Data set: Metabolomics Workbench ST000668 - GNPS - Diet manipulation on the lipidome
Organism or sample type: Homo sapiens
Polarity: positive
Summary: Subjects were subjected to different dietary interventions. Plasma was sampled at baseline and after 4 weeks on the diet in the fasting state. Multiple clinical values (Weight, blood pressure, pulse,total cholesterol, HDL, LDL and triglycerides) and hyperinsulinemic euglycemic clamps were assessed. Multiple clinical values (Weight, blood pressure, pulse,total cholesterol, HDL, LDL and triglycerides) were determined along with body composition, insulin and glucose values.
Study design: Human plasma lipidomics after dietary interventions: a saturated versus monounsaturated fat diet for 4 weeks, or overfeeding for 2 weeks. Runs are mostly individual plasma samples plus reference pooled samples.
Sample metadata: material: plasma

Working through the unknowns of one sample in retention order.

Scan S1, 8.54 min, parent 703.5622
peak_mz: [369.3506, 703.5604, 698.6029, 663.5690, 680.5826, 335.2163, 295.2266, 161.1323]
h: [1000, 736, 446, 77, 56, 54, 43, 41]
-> Tentative composition C45H76NaO4+.
Peaks:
  m/z 161.1323 C12H17+
  m/z 295.2266 C18H31O3+
  m/z 703.5604 C45H76NaO4+ precursor

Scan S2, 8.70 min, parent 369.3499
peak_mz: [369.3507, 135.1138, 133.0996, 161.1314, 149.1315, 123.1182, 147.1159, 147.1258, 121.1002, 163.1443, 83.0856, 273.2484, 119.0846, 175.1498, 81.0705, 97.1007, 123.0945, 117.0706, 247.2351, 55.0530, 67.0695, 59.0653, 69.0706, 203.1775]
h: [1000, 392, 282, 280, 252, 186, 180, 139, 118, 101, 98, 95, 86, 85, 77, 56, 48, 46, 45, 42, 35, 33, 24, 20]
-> Tentative composition C27H45+. Possibly formed in the source.

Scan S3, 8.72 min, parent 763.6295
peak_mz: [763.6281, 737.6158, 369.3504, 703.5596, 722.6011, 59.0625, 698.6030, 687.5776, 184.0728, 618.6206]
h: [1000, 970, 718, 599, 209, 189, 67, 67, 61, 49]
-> A weak lead: PC O-34:1, C42H84NO7P, [M+NH4]+.
Peaks:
  m/z 184.0728 C5H15NO4P+
  m/z 369.3504 C27H45+
  m/z 618.6206 C41H80NO2+
  m/z 687.5776 C39H80N2O5P+
  m/z 703.5596 C40H80O7P+
  m/z 722.6011 C40H85NO7P+
  m/z 737.6158 C40H86N2O7P+
  m/z 763.6281 C42H88N2O7P+ precursor

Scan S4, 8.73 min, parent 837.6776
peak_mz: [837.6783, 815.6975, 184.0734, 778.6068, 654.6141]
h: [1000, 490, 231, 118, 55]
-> Tentative composition C47H95N2NaO6P+.

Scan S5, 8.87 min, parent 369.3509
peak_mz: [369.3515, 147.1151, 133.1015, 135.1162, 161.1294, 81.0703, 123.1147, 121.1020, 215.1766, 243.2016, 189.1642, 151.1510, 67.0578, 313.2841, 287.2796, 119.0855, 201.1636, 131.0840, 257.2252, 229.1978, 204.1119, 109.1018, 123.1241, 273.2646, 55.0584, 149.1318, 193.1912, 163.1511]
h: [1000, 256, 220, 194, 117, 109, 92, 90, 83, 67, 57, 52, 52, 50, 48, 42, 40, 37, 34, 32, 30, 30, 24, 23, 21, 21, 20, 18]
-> Composition C27H45+; not identified further. Possibly formed in the source.

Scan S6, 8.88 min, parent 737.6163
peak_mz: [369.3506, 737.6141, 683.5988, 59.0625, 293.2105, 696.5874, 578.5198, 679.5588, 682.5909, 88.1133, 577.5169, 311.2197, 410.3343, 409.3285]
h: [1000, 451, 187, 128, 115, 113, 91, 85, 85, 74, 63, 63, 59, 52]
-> Tentative composition C47H81N2O4+. This ion alone may not settle the call.
Peaks:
  m/z 293.2105 C18H29O3+
  m/z 311.2197 C18H31O4+
  m/z 369.3506 C27H45+
  m/z 409.3285 C25H45O4+
  m/z 577.5169 C37H69O4+
  m/z 683.5988 C45H79O4+
  m/z 696.5874 C45H78NO4+
  m/z 737.6141 C47H81N2O4+ precursor

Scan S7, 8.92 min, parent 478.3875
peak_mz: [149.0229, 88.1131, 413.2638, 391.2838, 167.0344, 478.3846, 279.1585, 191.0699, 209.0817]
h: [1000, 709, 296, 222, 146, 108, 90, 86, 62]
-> Tentative composition C29H52NO4+. The call may need more than this one scan.
Peaks:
  m/z 149.0229 C8H5O3+
  m/z 167.0344 C8H7O4+
  m/z 191.0699 C11H11O3+
  m/z 279.1585 C16H23O4+
  m/z 391.2838 C24H39O4+
  m/z 478.3846 C29H52NO4+ precursor

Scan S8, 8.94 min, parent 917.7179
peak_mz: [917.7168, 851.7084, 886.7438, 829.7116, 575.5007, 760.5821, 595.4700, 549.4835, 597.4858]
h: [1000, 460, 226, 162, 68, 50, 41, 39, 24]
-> Tentative composition C57H98NaO7+.
Peaks:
  m/z 549.4835 C33H66NaO4+
  m/z 917.7168 C57H98NaO7+ precursor

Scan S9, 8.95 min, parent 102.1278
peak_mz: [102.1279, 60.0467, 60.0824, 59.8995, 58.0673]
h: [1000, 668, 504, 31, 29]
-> Tentative composition C6H16N+.

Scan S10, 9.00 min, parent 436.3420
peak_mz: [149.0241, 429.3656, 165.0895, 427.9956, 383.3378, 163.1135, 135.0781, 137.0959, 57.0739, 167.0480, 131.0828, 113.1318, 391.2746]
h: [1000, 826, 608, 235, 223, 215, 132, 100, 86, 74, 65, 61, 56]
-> Composition C26H46NO4+; not identified further. A better scan would help confirm this.

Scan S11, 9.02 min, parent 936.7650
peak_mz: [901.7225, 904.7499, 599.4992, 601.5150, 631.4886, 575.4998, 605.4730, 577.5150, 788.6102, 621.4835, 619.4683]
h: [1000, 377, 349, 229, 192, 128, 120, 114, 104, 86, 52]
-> Tentative composition C59H102NO7+.
Peaks:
  m/z 575.4998 C37H67O4+
  m/z 577.5150 C37H69O4+
  m/z 599.4992 C39H67O4+
  m/z 601.5150 C39H69O4+
  m/z 605.4730 C37H65O6+
  m/z 619.4683 C41H63O4+
  m/z 621.4835 C41H65O4+
  m/z 631.4886 C39H67O6+
  m/z 901.7225 C59H97O6+

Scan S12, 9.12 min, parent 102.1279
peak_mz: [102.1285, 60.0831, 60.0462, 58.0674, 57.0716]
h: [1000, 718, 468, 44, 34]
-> Tentative composition C6H16N+. Much of the strong signal is not assigned to this ion.

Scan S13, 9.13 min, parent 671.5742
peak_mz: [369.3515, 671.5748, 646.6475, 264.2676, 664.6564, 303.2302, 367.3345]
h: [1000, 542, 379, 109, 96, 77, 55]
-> Probably CE 20:5, C47H74O2, as [M+H]+.
Peaks:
  m/z 303.2302 C20H31O2+
  m/z 367.3345 C27H43+
  m/z 369.3515 C27H45+
  m/z 671.5748 C47H75O2+ precursor

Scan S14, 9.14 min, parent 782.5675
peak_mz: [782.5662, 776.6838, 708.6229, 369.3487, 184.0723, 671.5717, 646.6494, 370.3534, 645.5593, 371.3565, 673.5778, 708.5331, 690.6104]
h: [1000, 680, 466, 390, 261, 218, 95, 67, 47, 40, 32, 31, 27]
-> Tentative composition C44H81NO8P+.

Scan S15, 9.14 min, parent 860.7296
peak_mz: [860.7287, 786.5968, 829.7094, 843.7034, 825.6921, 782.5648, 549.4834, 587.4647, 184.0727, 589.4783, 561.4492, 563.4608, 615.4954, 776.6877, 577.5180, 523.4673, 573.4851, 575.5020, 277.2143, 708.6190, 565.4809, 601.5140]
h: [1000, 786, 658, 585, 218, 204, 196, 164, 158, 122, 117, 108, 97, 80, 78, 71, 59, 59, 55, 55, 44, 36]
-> Composition C53H98NO7+; not identified further. Likely class: Glycerolipids. A better scan would help confirm this.
Peaks:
  m/z 184.0727 C9H12O4+•
  m/z 277.2143 C18H29O2+
  m/z 561.4492 C35H61O5+
  m/z 565.4809 C35H65O5+
  m/z 573.4851 C37H65O4+
  m/z 575.5020 C37H67O4+
  m/z 577.5180 C37H69O4+
  m/z 587.4647 C37H63O5+
  m/z 589.4783 C37H65O5+
  m/z 615.4954 C39H67O5+
  m/z 776.6877 C52H90NO3+
  m/z 825.6921 C53H93O6+
  m/z 829.7094 C52H95NO6+•
  m/z 843.7034 C53H95O7+
  m/z 860.7287 C53H98NO7+ precursor
